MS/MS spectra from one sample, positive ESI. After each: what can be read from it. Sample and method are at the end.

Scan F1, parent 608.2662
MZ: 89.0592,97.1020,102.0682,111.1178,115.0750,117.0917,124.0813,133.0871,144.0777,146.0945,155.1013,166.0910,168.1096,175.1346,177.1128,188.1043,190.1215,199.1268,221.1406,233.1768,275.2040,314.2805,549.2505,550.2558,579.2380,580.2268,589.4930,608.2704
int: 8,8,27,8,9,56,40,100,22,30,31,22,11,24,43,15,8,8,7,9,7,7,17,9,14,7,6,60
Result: Low-mass fragments fit 111.1178 C8H15+, 97.1020 C7H13+, 89.0592 C4H9O2+. tR 19.6 min.

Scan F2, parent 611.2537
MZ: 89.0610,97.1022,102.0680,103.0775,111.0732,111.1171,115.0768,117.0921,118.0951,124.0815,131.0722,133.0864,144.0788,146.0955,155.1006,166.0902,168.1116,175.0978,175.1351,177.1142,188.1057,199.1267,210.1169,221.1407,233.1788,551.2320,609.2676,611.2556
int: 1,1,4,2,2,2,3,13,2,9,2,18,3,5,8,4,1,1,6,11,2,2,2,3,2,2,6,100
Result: Low-mass fragments fit 111.1171 C8H15+, 103.0775 C5H11O2+, 97.1022 C7H13+, 89.0610 C4H9O2+. tR 19.6 min.

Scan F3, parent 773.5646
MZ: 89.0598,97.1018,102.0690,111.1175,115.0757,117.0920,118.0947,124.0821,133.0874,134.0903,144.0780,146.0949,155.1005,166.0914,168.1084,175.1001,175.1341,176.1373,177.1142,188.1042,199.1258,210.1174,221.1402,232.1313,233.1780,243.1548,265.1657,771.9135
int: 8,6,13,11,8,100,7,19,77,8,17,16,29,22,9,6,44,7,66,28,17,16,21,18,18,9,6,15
annotation: C4H9O2+,C7H13+,-,C8H15+,C6H11O2+,C6H13O2+,-,-,-,-,-,-,-,-,-,-,-,-,-,-,-,-,-,-,-,-,C12H25O6+,-
Result: Likely formula C39H80O14 ([M+H]+, ion C39H81O14+). Class: Organooxygen compounds. tR 19.7 min.

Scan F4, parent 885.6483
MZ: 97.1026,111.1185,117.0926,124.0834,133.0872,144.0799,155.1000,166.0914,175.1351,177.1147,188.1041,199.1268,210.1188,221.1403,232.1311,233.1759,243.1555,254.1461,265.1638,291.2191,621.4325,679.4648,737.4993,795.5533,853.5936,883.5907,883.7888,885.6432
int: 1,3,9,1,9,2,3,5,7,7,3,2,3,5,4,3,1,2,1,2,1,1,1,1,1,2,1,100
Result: Low-mass fragments fit 111.1185 C8H15+, 97.1026 C7H13+. tR 19.7 min.

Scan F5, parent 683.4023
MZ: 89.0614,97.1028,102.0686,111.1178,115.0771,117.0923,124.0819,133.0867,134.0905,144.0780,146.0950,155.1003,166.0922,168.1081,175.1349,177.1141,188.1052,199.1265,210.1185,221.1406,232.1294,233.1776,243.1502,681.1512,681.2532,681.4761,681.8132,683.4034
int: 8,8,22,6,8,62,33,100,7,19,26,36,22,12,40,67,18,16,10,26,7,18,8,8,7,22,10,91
annotation: C4H9O2+,C7H13+,-,C8H15+,C6H11O2+,C6H13O2+,-,-,-,-,-,-,-,-,-,-,-,-,-,-,-,-,-,-,-,-,-,C31H64KO13+ (precursor)
Result: Tentative composition C31H64KO13+. tR 19.8 min.
Candidates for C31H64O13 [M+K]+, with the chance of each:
CC(CO)OCC(C)OCC(C)OCC(C)OCC(C)OCC(C)OCC(C)OCCOCCOCCOCCOCCO (in silico) (8%)
CC(O)COC(C)COC(C)COC(C)COC(C)COC(C)COC(C)COCCOCCOCCOCCOCCO (in silico) (3%)
something else (89%)

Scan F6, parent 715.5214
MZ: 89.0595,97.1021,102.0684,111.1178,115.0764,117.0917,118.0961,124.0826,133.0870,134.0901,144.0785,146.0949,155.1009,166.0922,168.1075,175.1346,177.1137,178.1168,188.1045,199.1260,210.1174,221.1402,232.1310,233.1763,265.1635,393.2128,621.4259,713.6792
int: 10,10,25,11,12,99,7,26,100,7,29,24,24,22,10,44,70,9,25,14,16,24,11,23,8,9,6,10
annotation: C4H9O2+,C7H13+,-,C8H15+,C6H11O2+,C6H13O2+,-,-,-,-,-,-,-,-,-,-,-,-,-,-,-,-,-,-,C19H21O+,-,-,-
Result: Tentative composition C36H75O13+. tR 19.8 min.

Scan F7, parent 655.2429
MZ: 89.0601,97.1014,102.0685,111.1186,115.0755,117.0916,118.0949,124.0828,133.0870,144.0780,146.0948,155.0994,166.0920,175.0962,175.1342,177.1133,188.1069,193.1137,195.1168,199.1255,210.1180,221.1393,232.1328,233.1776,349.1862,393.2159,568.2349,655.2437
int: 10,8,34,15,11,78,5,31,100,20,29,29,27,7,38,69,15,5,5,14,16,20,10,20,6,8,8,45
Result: Low-mass fragments fit 111.1186 C8H15+, 97.1014 C7H13+, 89.0601 C4H9O2+. tR 19.8 min.

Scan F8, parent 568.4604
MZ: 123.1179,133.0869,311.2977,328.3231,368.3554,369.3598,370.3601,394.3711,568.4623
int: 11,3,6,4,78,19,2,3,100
annotation: C9H15+,-,C20H39O2+,C20H42NO2+,C23H46NO2+,-,-,-,C33H62NO6+ (precursor)
Result: Likely formula C33H61NO6 ([M+H]+, ion C33H62NO6+). tR 19.8 min.
Candidates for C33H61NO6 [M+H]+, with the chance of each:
CCCCCCCCCCCCCCCCCC(=O)OCCN1C(C)(C)CC(OC(=O)CCC(=O)O)CC1(C)C (in silico) (21%)
something else (79%)

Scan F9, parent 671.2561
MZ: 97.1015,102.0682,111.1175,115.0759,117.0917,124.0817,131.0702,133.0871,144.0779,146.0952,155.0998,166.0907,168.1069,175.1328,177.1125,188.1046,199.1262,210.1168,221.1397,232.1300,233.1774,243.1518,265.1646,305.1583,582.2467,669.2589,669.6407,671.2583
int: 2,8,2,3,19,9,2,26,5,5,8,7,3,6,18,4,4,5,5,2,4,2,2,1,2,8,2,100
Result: Low-mass fragments fit 111.1175 C8H15+, 97.1015 C7H13+. tR 19.9 min.

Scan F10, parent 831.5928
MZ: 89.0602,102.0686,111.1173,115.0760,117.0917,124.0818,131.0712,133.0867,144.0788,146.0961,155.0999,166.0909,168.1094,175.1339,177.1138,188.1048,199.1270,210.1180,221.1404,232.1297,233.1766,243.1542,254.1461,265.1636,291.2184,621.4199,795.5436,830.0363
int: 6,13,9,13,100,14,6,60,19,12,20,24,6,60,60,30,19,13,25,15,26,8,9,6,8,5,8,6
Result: Low-mass fragments fit 111.1173 C8H15+, 89.0602 C4H9O2+. tR 20.1 min.

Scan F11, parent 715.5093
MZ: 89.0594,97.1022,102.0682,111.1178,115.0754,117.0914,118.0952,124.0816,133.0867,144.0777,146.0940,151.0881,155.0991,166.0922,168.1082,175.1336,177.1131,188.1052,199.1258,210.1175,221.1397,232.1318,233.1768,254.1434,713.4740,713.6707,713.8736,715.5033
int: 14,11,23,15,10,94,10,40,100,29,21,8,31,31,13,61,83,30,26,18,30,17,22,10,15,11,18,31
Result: Low-mass fragments fit 111.1178 C8H15+, 97.1022 C7H13+, 89.0594 C4H9O2+. tR 20.1 min.

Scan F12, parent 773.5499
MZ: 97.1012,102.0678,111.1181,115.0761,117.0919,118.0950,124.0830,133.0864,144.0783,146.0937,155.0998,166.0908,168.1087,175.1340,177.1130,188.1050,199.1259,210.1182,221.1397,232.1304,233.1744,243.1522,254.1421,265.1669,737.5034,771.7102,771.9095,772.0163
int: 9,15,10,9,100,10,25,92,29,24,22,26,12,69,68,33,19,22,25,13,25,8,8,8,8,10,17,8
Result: Low-mass fragments fit 111.1181 C8H15+, 97.1012 C7H13+. tR 20.1 min.

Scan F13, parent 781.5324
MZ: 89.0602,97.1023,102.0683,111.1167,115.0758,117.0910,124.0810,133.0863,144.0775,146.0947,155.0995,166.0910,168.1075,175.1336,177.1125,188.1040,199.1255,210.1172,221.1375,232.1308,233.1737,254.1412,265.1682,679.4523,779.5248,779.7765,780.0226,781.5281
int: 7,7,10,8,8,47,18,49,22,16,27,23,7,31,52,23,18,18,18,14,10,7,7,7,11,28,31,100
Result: Low-mass fragments fit 111.1167 C8H15+, 97.1023 C7H13+, 89.0602 C4H9O2+. tR 20.2 min.

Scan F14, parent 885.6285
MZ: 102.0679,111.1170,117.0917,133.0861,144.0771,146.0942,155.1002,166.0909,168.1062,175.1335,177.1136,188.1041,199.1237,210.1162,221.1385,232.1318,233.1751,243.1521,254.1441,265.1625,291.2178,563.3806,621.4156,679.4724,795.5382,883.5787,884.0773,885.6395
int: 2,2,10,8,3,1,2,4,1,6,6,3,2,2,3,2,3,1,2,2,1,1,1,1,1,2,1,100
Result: Low-mass fragments fit 111.1170 C8H15+. tR 20.2 min.

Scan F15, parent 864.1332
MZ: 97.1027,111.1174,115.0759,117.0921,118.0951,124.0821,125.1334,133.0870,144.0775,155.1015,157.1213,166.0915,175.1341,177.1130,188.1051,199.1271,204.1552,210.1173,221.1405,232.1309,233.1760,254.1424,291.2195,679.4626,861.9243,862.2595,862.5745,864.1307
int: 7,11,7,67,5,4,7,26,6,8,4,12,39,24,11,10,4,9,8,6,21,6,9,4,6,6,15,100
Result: Low-mass fragments fit 125.1334 C9H17+, 111.1174 C8H15+, 97.1027 C7H13+. tR 20.3 min.

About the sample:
Source: Nostoc calcicola
Mass spectrometer: impact
Sample: fraction: BB7
Title: Fractionation of strain 142 and 5
